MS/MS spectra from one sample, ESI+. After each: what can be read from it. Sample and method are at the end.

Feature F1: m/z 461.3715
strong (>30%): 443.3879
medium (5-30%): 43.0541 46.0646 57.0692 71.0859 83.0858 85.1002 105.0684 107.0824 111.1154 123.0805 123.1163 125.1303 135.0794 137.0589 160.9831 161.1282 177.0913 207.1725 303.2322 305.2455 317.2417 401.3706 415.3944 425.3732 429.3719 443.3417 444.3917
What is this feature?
Small ions: 123.1163 C9H15+, 85.1002 C6H13+, 83.0858 C6H11+, 71.0859 C5H11+, 57.0692 C4H9+, 46.0646 C2H8N+, 43.0541 C3H7+. No confident formula. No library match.

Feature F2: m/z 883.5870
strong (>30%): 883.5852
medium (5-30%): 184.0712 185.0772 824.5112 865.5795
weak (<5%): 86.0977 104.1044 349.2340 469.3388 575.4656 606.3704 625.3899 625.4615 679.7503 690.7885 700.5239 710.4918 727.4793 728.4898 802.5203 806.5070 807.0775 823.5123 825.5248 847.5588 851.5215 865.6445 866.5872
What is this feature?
Mass differences fit H2O to 865.5795, C3H9N to 824.5112. No confident formula. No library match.

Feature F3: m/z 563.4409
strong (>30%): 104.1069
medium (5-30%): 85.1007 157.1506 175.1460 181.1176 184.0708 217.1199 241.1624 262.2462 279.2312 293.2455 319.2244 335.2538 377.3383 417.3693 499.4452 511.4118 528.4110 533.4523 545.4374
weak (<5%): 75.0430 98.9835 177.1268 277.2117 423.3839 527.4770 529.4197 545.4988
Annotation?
Small ions: 104.1069 C5H14NO+, 85.1007 C6H13+. Often a marker: 104.1069 (choline); isomers are possible. No confident formula. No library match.

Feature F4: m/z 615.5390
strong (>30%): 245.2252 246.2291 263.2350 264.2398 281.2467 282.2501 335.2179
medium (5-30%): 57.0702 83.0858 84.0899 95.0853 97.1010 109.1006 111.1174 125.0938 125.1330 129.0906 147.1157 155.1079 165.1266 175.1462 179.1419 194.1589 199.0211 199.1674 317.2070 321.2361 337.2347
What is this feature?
Small ions: 125.1330 C9H17+, 111.1174 C8H15+, 109.1006 C8H13+, 97.1010 C7H13+, 95.0853 C7H11+, 83.0858 C6H11+, 57.0702 C4H9+. No confident formula. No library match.

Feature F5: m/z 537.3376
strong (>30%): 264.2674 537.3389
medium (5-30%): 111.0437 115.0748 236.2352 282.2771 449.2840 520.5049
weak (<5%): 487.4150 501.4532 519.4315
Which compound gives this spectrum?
Ranked ion formulas (unconfirmed): C25H49N2O10+ (77% of fragment height). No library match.

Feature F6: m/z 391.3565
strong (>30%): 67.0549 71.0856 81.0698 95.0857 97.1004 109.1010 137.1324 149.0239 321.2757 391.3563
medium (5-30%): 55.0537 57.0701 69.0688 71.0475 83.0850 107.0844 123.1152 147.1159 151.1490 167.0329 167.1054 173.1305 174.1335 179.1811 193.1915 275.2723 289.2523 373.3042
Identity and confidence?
Small ions: 174.1335 C6H16N5O+, 151.1490 C11H19+, 137.1324 C10H17+, 109.1010 C8H13+, 97.1004 C7H13+, 95.0857 C7H11+, 83.0850 C6H11+, 81.0698 C6H9+, 71.0856 C5H11+, 69.0688 C5H9+, 67.0549 C5H7+, 57.0701 C4H9+, 55.0537 C4H7+. No confident formula. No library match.

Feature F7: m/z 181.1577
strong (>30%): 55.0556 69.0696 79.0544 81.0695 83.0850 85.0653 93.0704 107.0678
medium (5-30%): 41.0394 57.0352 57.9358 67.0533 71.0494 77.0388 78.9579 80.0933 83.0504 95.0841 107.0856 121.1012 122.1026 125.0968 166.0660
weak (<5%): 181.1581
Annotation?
Tentative composition C12H21O+.
Assigned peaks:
  41.0394 C3H5+
  67.0533 C5H7+
  69.0696 C5H9+
  71.0494 C4H7O+
  77.0388 C6H5+
  79.0544 C6H7+
  81.0695 C6H9+
  83.0850 C6H11+ (loss of C6H10O)
  85.0653 C5H9O+ (loss of C7H12)
  93.0704 C7H9+ (loss of C5H12O)
  107.0856 C8H11+ (loss of C4H10O)
  121.1012 C9H13+ (loss of C3H8O)
  125.0968 C8H13O+ (loss of C4H8)
  181.1581 C12H21O+ precursor

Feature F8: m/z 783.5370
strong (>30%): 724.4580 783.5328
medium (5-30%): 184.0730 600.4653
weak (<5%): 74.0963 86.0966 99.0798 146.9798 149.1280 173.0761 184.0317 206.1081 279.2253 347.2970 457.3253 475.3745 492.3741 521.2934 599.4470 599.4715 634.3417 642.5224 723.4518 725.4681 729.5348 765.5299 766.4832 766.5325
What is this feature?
Mass differences fit C3H9N to 724.4580. Small ions: 86.0966 C5H12N+. No confident formula. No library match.

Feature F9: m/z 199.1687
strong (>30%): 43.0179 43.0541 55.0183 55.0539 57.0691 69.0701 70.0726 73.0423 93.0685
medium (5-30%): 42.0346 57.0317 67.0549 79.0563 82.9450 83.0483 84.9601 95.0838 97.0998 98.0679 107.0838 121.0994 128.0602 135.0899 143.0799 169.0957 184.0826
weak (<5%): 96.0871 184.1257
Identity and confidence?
Likely formula C12H22O2 ([M+H]+, ion C12H23O2+).
Assigned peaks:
  43.0179 C2H3O+
  43.0541 C3H7+
  55.0183 C3H3O+
  55.0539 C4H7+
  57.0691 C4H9+
  67.0549 C5H7+
  69.0701 C5H9+
  83.0483 C5H7O+
  97.0998 C7H13+

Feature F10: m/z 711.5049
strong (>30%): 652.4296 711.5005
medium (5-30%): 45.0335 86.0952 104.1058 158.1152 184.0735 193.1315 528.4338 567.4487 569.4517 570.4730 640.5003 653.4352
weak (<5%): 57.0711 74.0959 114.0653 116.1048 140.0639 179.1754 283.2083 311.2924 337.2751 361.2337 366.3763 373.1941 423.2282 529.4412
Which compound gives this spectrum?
Probably SM 32:2;O3, C37H73N2O7P, as [M+Na]+.
Assigned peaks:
  45.0335 C2H5O+
  74.0959 C4H12N+
  86.0952 C5H12N+
  104.1058 C5H14NO+
  193.1315 C9H18N2NaO+
  311.2924 C20H39O2+
  423.2282 C21H37NaO5P+
  640.5003 C35H72NNaO5P+ (loss of C2HNO2)
  652.4296 C34H64NNaO7P+ (loss of C3H9N)
  711.5005 C37H73N2NaO7P+ precursor

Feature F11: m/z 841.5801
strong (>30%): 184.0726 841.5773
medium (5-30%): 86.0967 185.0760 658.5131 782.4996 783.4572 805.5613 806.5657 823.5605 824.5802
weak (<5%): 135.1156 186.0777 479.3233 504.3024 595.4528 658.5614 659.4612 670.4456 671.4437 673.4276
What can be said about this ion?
Mass differences fit 2 H2O to 805.5613. Small ions: 86.0967 C5H12N+. No confident formula. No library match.

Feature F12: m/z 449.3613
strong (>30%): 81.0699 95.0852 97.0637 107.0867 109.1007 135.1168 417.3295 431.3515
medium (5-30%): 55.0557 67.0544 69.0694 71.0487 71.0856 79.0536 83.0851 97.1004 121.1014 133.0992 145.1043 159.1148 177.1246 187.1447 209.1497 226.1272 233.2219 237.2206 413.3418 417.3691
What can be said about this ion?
Mass differences fit H2O to 431.3515, 2 H2O to 413.3418. Small ions: 135.1168 C10H15+, 121.1014 C9H13+, 109.1007 C8H13+, 97.1004 C7H13+, 95.0852 C7H11+, 83.0851 C6H11+, 81.0699 C6H9+, 79.0536 C6H7+, 71.0856 C5H11+, 69.0694 C5H9+, 67.0544 C5H7+. No confident formula. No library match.

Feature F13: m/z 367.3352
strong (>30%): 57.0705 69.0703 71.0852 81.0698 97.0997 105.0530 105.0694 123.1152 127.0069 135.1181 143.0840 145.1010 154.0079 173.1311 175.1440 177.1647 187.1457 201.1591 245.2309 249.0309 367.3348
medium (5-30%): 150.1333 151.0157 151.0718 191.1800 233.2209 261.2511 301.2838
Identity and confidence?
Ion formula C27H43+; adduct and structure open. This scan alone may not settle the call. Much of the strong signal is not assigned to this ion.

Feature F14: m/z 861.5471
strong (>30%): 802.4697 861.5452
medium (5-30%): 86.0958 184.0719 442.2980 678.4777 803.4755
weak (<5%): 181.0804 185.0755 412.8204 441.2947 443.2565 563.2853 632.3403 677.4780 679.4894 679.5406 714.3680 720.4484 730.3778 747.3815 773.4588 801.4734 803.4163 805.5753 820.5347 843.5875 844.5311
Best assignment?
Mass differences fit C3H9N to 802.4697. Small ions: 86.0958 C5H12N+. No confident formula. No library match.

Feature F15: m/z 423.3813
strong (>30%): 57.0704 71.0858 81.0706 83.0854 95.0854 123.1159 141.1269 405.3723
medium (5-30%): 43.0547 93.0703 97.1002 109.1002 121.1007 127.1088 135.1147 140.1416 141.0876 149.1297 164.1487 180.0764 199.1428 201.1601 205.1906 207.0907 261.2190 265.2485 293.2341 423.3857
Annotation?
Small ions: 121.1007 C9H13+, 97.1002 C7H13+, 95.0854 C7H11+, 93.0703 C7H9+, 83.0854 C6H11+, 81.0706 C6H9+, 71.0858 C5H11+, 57.0704 C4H9+, 43.0547 C3H7+. No confident formula. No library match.

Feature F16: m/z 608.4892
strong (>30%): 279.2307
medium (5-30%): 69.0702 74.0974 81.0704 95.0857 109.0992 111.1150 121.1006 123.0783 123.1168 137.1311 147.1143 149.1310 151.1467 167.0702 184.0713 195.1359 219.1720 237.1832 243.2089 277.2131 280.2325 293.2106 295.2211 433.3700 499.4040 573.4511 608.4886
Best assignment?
Tentative composition C36H66NO6+.
Assigned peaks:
  69.0702 C5H9+
  74.0974 C4H12N+
  81.0704 C6H9+
  95.0857 C7H11+
  121.1006 C9H13+
  123.1168 C9H15+
  137.1311 C10H17+
  151.1467 C11H19+
  167.0702 C9H11O3+
  237.1832 C15H25O2+
  243.2089 C18H27+
  279.2307 C18H31O2+
  293.2106 C18H29O3+
  433.3700 C28H49O3+
  573.4511 C36H61O5+ (loss of H2O + NH3)
  608.4886 C36H66NO6+ precursor

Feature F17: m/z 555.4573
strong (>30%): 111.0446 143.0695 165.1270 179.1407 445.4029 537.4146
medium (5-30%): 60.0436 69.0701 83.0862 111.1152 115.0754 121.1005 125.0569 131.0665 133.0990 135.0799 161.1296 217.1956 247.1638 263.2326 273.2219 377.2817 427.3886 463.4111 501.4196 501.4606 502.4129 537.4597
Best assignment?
Small ions: 111.0446 C6H7O2+, 83.0862 C6H11+, 69.0701 C5H9+, 60.0436 C2H6NO+. No confident formula. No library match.

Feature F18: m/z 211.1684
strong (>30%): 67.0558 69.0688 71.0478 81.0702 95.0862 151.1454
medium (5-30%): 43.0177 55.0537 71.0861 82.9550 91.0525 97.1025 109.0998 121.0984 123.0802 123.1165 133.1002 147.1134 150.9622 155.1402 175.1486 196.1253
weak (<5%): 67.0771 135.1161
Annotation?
Tentative composition C13H23O2+.
Assigned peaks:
  43.0177 C2H3O+
  55.0537 C4H7+
  69.0688 C5H9+
  71.0861 C5H11+
  81.0702 C6H9+
  95.0862 C7H11+
  123.0802 C8H11O+ (loss of C5H12O)
  123.1165 C9H15+ (loss of C4H8O2)
  133.1002 C10H13+ (loss of C3H10O2)
  135.1161 C10H15+ (loss of C3H8O2)
  175.1486 C13H19+ (loss of 2 H2O)
Ranked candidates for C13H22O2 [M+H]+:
  0.23 Bornyl propanoate, CCC(=O)OC1CC2CCC1(C)C2(C)C
  0.11 1,5-Dimethyl-1-vinylhex-4-enyl propionate, C=CC(C)(CCC=C(C)C)OC(=O)CC
  0.05 (2-methyl-5-propan-2-ylcyclohex-2-en-1-yl)methyl acetate, CC(=O)OCC1CC(C(C)C)CC=C1C
  0.61 other

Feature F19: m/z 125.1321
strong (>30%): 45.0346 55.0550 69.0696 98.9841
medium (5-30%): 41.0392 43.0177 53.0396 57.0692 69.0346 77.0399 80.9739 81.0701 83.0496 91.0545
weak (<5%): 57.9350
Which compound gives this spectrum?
Tentative composition C9H17+. Much of the strong signal is not assigned to this ion.

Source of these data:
Sample origin: Homo sapiens
MS platform: 6545 Q-TOF LC/MS
Title: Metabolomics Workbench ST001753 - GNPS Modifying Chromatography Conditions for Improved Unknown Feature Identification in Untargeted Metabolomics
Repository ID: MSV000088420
